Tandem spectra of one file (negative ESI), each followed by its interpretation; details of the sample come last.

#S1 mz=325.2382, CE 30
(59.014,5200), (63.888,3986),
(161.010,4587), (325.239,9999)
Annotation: Ion formula probably C19H33O4-. The spectrum may be mixed. Retention time: 1744 s.

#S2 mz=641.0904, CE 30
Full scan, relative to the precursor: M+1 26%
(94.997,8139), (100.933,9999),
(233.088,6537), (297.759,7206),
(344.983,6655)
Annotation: Likely inorganic or metal-containing ion. Confidence 0.65. Retention time: 1761 s.

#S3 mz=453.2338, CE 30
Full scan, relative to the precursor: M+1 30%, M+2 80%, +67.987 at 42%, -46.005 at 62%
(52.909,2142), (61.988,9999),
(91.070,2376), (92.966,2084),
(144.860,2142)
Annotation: Ion formula probably C20H37O11-. Another ion of the same compound would help confirm this. Much of the strong signal is not assigned to this ion. Retention time: 1769 s.

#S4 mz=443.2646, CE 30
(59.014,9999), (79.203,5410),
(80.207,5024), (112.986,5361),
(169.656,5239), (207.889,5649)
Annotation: Ion formula probably C23H39O8-. Much of the strong signal is not assigned to this ion. The spectrum may be mixed. Retention time: 1780 s.

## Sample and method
Sample origin: Caenorhabditis elegans
MS platform: Thermo Orbitrap ID-X Tribrid
Study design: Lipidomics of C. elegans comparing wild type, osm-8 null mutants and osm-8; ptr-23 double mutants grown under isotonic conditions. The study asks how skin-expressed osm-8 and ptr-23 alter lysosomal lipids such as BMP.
This injection: medium: NGM plates with OP50, 51 mM NaCl; time: day 1 adult; method: negative mode lipidomics, C18; genotype: osm-8(dr170) mutant; material: whole worms (day 1 adults)
Dataset: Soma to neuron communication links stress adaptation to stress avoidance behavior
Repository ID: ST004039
